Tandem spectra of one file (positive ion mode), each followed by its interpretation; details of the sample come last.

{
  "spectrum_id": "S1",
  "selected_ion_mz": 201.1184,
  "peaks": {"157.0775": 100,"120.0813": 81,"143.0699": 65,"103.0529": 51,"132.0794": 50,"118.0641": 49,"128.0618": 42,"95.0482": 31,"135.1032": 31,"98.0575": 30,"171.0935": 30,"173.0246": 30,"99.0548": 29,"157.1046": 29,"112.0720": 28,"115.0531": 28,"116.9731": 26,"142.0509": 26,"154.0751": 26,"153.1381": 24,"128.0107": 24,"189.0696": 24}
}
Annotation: Unknown. RT = 4.4 min

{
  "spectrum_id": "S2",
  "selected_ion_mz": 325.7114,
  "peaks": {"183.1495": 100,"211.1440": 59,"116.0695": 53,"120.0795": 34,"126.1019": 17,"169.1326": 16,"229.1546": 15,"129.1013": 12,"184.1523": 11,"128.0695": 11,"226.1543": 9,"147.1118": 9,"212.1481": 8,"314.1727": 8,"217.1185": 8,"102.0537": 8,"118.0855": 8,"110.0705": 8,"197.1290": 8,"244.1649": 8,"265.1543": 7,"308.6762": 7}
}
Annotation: Low-mass fragments fit 118.0855 C5H12NO2+, 116.0695 C5H10NO2+, 102.0537 C4H8NO2+. RT = 4.4 min

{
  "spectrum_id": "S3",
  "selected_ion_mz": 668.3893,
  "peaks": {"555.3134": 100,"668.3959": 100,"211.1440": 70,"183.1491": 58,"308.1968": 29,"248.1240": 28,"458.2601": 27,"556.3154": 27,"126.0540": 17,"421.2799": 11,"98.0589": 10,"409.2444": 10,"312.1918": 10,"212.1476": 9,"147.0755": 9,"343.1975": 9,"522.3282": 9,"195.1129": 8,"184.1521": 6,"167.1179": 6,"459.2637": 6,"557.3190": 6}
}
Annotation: Tentatively CCC(C)C(N)C(=O)N1CCCC1C(=O)N1CCCC1C(=O)NC(CC(C)C)C(=O)NC(C(=O)NC(CCC(N)=O)C(=O)O)C(C)O or a related isomer (C31H53N7O9, [M+H]+). Likely class: Polypeptides. (p = 0.52). RT = 4.5 min.
Structure candidates for C31H53N7O9 [M+H]+, most likely first: CCC(C)C(N)C(=O)N1CCCC1C(=O)N1CCCC1C(=O)NC(CC(C)C)C(=O)NC(C(=O)NC(CCC(N)=O)C(=O)O)C(C)O: 24%; other: 76%
Fragment ions: 668.3959 C31H54N7O9+ (precursor); 522.3282 C26H44N5O6+; 211.1440 C11H19N2O2+; 195.1129 C10H15N2O2+; 183.1491 C10H19N2O+; 167.1179 C9H15N2O+; 147.0755 C5H11N2O3+; 126.0540 C6H8NO2+; 98.0589 C5H8NO+

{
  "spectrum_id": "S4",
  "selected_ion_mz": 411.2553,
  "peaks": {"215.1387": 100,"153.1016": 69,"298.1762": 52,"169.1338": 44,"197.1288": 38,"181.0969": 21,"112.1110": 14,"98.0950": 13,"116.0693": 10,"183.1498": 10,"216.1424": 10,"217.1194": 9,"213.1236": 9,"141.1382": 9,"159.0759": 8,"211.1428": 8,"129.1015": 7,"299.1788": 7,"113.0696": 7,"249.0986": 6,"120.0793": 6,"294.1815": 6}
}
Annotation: Likely formula C20H34N4O5 ([M+H]+, ion C20H35N4O5+). (p = 0.85). RT = 4.5 min.
Fragment ions: 294.1815 C15H24N3O3+; 215.1387 C10H19N2O3+; 211.1428 C11H19N2O2+; 197.1288 C10H17N2O2+; 183.1498 C10H19N2O+; 181.0969 C9H13N2O2+; 169.1338 C9H17N2O+; 159.0759 C6H11N2O3+; 153.1016 C8H13N2O+; 141.1382 C8H17N2+; 129.1015 C6H13N2O+; 116.0693 C5H10NO2+; 113.0696 C5H9N2O+; 112.1110 C7H14N+; 98.0950 C6H12N+

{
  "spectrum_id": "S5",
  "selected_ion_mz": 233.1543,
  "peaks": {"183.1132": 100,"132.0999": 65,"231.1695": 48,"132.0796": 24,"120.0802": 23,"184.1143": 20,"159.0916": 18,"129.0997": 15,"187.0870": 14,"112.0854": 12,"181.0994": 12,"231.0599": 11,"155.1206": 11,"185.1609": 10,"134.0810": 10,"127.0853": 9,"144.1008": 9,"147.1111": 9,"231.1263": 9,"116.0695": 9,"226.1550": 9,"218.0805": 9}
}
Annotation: No annotation. RT = 4.5 min

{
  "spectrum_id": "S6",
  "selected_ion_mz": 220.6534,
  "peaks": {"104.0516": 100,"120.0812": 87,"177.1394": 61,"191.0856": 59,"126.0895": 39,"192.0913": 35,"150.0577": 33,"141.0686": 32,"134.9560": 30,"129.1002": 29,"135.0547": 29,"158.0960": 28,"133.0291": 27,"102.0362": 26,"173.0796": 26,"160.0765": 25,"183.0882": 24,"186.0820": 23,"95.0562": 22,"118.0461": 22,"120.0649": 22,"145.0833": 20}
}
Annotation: Unassigned. RT = 4.5 min

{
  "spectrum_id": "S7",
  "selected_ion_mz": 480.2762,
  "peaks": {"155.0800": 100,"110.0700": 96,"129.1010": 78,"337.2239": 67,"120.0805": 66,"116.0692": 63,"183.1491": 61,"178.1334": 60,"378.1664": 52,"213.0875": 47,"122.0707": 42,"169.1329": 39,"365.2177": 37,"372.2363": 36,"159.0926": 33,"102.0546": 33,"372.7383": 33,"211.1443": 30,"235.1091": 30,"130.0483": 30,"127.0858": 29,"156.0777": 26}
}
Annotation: Likely formula C23H37N5O6 ([M+H]+, ion C23H38N5O6+). Likely class: Polypeptides. A better scan would help confirm this. (p = 0.84). RT = 4.5 min.
Structure candidates for C23H37N5O6 [M+H]+, most likely first: CCC(C)C(NC(=O)C1CCCN1C(=O)CNC(=O)C1CCCN1)C(=O)N1CCCC1C(=O)O: 46%; CC(C)CC(NC(=O)C1CCCN1C(=O)CNC(=O)C1CCCN1)C(=O)N1CCCC1C(=O)O (in silico): 3%; other: 51%
Fragment ions: 378.1664 C18H24N3O6+; 365.2177 C18H29N4O4+; 211.1443 C11H19N2O2+; 183.1491 C10H19N2O+; 178.1334 C10H16N3+; 169.1329 C9H17N2O+; 159.0926 C10H11N2+; 155.0800 C7H11N2O2+; 130.0483 C5H8NO3+; 129.1010 C6H13N2O+; 127.0858 C6H11N2O+; 122.0707 C6H8N3+; 116.0692 C5H10NO2+; 110.0700 C5H8N3+; 102.0546 C4H8NO2+

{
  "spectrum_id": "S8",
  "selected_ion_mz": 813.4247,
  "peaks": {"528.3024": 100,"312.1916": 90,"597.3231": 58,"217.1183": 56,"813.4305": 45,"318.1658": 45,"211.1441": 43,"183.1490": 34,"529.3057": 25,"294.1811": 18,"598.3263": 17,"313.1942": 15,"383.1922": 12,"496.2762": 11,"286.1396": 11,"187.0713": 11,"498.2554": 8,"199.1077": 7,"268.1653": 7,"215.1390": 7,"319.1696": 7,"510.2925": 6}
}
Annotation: Likely formula C36H60N8O13 ([M+H]+, ion C36H61N8O13+). (p = 0.81). RT = 4.5 min.
Fragment ions: 813.4305 C36H61N8O13+ (precursor); 215.1390 C10H19N2O3+; 211.1441 C11H19N2O2+; 199.1077 C9H15N2O3+; 183.1490 C10H19N2O+

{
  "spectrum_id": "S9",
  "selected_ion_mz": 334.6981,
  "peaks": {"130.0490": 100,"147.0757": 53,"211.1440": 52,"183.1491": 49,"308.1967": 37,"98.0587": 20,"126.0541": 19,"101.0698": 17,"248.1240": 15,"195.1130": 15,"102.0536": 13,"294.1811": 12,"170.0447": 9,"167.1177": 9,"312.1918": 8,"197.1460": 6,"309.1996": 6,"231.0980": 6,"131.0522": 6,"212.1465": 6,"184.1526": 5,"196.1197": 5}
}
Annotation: Low-mass fragments fit 102.0536 C4H8NO2+, 101.0698 C4H9N2O+. RT = 4.6 min

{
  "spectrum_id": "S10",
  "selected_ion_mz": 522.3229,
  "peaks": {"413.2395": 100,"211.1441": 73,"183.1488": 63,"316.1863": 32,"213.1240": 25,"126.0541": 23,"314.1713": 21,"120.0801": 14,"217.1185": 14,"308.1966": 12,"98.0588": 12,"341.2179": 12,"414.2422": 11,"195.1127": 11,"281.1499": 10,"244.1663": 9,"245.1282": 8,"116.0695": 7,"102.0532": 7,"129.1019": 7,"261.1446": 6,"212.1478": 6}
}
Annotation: Tentative composition C26H44N5O6+. Another ion of the same compound would help confirm this. (p = 0.88). RT = 4.6 min.
Fragment ions: 308.1966 C16H26N3O3+; 211.1441 C11H19N2O2+; 195.1127 C10H15N2O2+; 183.1488 C10H19N2O+; 129.1019 C6H13N2O+; 126.0541 C6H8NO2+; 116.0695 C5H10NO2+; 102.0532 C4H8NO2+; 98.0588 C5H8NO+

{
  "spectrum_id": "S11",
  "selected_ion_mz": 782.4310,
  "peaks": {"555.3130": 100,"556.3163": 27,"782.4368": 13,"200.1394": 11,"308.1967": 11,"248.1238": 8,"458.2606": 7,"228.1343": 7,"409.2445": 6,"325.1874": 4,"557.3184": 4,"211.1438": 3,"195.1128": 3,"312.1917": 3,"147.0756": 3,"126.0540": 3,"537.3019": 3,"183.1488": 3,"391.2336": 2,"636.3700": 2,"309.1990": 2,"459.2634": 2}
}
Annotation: Tentatively CCC(C)C(NC(=O)C(N)CC(N)=O)C(=O)N1CCCC1C(=O)N1CCCC1C(=O)NC(CC(C)C)C(=O)NC(C(=O)NC(CCC(N)=O)C(=O)O)C(C)O or a related isomer (C35H59N9O11, [M+H]+). Likely class: Polypeptides. (p = 0.52). RT = 4.6 min.
Structure candidates for C35H59N9O11 [M+H]+, most likely first: CCC(C)C(NC(=O)C(N)CC(N)=O)C(=O)N1CCCC1C(=O)N1CCCC1C(=O)NC(CC(C)C)C(=O)NC(C(=O)NC(CCC(N)=O)C(=O)O)C(C)O: 26%; other: 74%
Fragment ions: 782.4368 C35H60N9O11+ (precursor); 200.1394 C9H18N3O2+

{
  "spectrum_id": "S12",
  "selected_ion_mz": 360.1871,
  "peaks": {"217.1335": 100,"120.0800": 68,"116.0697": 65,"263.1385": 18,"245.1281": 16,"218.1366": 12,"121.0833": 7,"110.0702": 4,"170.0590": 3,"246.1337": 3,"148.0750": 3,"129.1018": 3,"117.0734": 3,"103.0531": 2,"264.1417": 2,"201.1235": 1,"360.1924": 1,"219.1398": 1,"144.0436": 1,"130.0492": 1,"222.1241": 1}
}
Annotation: Tentatively Pro-Phe-Pro, O=C(NC(Cc1ccccc1)C(=O)N1CCCC1C(=O)O)C1CCCN1 or a related isomer (C19H25N3O4, [M+H]+). Likely class: Polypeptides. (p = 0.52). RT = 4.7 min.
Structure candidates for C19H25N3O4 [M+H]+, most likely first: Pro-Phe-Pro, O=C(NC(Cc1ccccc1)C(=O)N1CCCC1C(=O)O)C1CCCN1: 48%; Phe-Pro-Pro, NC(Cc1ccccc1)C(=O)N1CCCC1C(=O)N1CCCC1C(=O)O: 8%; other: 44%
Fragment ions: 360.1924 C19H26N3O4+ (precursor); 263.1385 C14H19N2O3+; 245.1281 C14H17N2O2+; 217.1335 C13H17N2O+; 116.0697 C5H10NO2+; 110.0702 C5H8N3+

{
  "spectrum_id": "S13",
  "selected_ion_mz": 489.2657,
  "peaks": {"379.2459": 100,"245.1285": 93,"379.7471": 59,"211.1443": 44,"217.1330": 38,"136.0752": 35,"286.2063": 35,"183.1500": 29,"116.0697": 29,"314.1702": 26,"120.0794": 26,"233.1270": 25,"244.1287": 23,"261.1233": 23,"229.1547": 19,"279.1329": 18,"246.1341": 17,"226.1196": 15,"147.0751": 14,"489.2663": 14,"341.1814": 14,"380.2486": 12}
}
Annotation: Tentatively CC(C)CC(N)C(=O)N1CCCC1C(=O)NC(Cc1ccc(O)cc1)C(=O)N1CCCC1C(=O)O or a related isomer (C25H36N4O6, [M+H]+). A better scan would help confirm this. (p = 0.51). RT = 4.7 min.
Structure candidates for C25H36N4O6 [M+H]+, most likely first: CC(C)CC(N)C(=O)N1CCCC1C(=O)NC(Cc1ccc(O)cc1)C(=O)N1CCCC1C(=O)O: 27%; CCC(C)C(N)C(=O)N1CCCC1C(=O)NC(Cc1ccc(O)cc1)C(=O)N1CCCC1C(=O)O (in silico): 4%; other: 69%
Fragment ions: 489.2663 C25H37N4O6+ (precursor); 279.1329 C14H19N2O4+; 244.1287 C10H18N3O4+; 233.1270 C13H17N2O2+; 217.1330 C13H17N2O+; 211.1443 C11H19N2O2+; 183.1500 C10H19N2O+; 147.0751 C5H11N2O3+; 136.0752 C8H10NO+; 116.0697 C5H10NO2+

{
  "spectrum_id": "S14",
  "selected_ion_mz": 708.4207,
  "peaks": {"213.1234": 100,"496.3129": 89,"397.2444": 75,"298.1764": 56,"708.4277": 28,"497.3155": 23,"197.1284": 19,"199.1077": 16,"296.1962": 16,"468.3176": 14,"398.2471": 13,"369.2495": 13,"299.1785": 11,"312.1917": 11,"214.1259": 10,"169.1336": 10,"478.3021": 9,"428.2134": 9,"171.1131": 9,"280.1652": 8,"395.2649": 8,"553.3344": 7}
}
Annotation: [M+H]+ of C34H57N7O9; probably CC(C)C(NC(=O)C(NC(=O)C1CCCN1C(=O)C(N)C(C)O)C(C)C)C(=O)NC(C(=O)N1CCCC1C(=O)N1CCCC1C(=O)O)C(C)C or a near isomer. Likely class: Polypeptides. (p = 0.78). RT = 4.8 min.
Structure candidates for C34H57N7O9 [M+H]+, most likely first: CC(C)C(NC(=O)C(NC(=O)C1CCCN1C(=O)C(N)C(C)O)C(C)C)C(=O)NC(C(=O)N1CCCC1C(=O)N1CCCC1C(=O)O)C(C)C: 78%; other: 22%
Fragment ions: 708.4277 C34H58N7O9+ (precursor); 213.1234 C10H17N2O3+; 199.1077 C9H15N2O3+; 197.1284 C10H17N2O2+; 171.1131 C8H15N2O2+; 169.1336 C9H17N2O+

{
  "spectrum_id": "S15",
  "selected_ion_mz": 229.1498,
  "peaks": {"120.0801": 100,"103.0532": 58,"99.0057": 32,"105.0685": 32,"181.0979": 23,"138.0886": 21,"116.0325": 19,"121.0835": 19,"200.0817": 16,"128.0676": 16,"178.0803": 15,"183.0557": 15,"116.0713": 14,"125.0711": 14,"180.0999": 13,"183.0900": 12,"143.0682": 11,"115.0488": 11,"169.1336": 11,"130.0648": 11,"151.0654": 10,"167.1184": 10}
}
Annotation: Losses from the precursor: C3H9NO2 to 138.0886. RT = 4.8 min

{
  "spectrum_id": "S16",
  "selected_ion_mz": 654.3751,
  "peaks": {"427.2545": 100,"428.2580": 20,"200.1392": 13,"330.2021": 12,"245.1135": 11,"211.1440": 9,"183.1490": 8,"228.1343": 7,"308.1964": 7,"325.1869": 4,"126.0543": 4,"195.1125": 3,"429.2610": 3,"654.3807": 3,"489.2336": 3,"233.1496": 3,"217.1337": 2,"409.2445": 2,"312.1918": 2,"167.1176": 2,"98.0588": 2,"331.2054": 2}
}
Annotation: Tentatively CCC(C)C(NC(=O)C(N)CC(N)=O)C(=O)N1CCCC1C(=O)N1CCCC1C(=O)NC(CC(C)C)C(=O)NC(C(=O)O)C(C)O or a related isomer (C30H51N7O9, [M+H]+). (p = 0.52). RT = 4.8 min.
Structure candidates for C30H51N7O9 [M+H]+, most likely first: CCC(C)C(NC(=O)C(N)CC(N)=O)C(=O)N1CCCC1C(=O)N1CCCC1C(=O)NC(CC(C)C)C(=O)NC(C(=O)O)C(C)O: 37%; CC(C)CC(NC(=O)C1CCCN1C(=O)C1CCCN1C(=O)C(CC(C)C)NC(=O)C(N)CC(N)=O)C(=O)NC(C(=O)O)C(C)O: 6%; other: 57%
Fragment ions: 654.3807 C30H52N7O9+ (precursor); 211.1440 C11H19N2O2+; 200.1392 C9H18N3O2+; 183.1490 C10H19N2O+

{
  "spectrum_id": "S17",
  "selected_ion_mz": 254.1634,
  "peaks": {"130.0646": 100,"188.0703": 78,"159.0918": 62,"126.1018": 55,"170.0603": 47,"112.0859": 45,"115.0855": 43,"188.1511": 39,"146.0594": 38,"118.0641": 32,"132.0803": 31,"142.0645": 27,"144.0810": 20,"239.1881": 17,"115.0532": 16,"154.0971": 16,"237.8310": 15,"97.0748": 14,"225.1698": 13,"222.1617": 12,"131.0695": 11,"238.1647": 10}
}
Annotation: Not annotated. RT = 4.9 min

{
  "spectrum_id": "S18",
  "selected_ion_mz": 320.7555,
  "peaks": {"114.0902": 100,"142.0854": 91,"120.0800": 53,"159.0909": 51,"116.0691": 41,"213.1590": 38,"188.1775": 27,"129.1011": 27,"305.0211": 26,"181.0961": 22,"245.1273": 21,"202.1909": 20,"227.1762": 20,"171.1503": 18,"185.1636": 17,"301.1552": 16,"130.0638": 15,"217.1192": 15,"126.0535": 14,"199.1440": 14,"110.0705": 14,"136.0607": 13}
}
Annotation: Low-mass fragments fit 116.0691 C5H10NO2+. RT = 4.9 min

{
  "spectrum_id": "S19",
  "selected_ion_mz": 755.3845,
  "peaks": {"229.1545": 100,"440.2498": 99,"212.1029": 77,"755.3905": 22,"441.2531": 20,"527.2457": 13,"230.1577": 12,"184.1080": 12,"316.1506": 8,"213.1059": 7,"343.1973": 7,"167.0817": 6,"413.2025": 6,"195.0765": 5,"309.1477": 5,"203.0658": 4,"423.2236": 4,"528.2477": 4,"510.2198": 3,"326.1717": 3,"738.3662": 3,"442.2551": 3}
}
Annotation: Likely formula C33H54N8O12 ([M+H]+, ion C33H55N8O12+). (p = 0.86). RT = 5.0 min.
Fragment ions: 755.3905 C33H55N8O12+ (precursor); 229.1545 C11H21N2O3+; 212.1029 C9H14N3O3+; 195.0765 C9H11N2O3+; 184.1080 C8H14N3O2+; 167.0817 C8H11N2O2+

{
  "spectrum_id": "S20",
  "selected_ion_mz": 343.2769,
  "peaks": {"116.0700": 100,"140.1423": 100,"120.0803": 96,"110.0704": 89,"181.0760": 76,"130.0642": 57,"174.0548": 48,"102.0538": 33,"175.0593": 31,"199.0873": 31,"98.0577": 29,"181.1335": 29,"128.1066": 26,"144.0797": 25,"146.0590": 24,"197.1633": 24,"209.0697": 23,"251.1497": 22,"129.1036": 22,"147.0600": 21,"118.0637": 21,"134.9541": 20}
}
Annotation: Tentative composition C16H35N6O2+. A better scan would help confirm this. (p = 0.71). RT = 5.0 min.
Fragment ions: 197.1633 C11H21N2O+; 181.1335 C10H17N2O+; 181.0760 C12H9N2+; 174.0548 C10H8NO2+; 146.0590 C9H8NO+; 144.0797 C10H10N+; 140.1423 C9H18N+; 130.0642 C9H8N+; 128.1066 C7H14NO+; 118.0637 C8H8N+; 116.0700 C5H10NO2+; 110.0704 C5H8N3+; 102.0538 C4H8NO2+

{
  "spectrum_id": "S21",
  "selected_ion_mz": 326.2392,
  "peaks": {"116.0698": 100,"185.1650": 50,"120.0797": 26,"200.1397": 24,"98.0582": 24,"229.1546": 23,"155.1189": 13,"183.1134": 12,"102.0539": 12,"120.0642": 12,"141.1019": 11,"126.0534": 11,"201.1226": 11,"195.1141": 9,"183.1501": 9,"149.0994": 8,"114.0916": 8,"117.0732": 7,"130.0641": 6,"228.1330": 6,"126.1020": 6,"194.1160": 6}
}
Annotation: Low-mass fragments fit 120.0642 C4H10NO3+, 116.0698 C5H10NO2+, 102.0539 C4H8NO2+. RT = 5.0 min

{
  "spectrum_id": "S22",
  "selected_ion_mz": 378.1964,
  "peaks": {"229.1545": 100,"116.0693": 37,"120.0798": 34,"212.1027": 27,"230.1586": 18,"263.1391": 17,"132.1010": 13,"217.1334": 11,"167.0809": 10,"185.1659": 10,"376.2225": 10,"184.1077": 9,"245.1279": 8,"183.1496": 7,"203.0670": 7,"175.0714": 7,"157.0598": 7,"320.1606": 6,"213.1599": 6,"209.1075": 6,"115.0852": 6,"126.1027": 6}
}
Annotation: Tentative composition C19H28N3O5+. A better scan would help confirm this. (p = 0.74). RT = 5.0 min.
Fragment ions: 320.1606 C16H22N3O4+; 263.1391 C14H19N2O3+; 245.1279 C14H17N2O2+; 229.1545 C11H21N2O3+; 217.1334 C13H17N2O+; 213.1599 C11H21N2O2+; 212.1027 C9H14N3O3+; 185.1659 C10H21N2O+; 184.1077 C8H14N3O2+; 183.1496 C10H19N2O+; 175.0714 C6H11N2O4+; 167.0809 C8H11N2O2+; 157.0598 C6H9N2O3+; 132.1010 C6H14NO2+; 126.1027 C6H12N3+; 116.0693 C5H10NO2+; 115.0852 C5H11N2O+

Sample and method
Organism or sample type: Photorhabdus or Xenorhabdus
Mass spectrometer: impact
Study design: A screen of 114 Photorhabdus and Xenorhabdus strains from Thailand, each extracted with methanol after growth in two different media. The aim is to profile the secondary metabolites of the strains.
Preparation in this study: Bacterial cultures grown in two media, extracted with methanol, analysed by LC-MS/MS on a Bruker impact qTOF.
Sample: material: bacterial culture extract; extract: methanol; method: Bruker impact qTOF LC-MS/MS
Data set: PhotoXeno Thai screen
Accession: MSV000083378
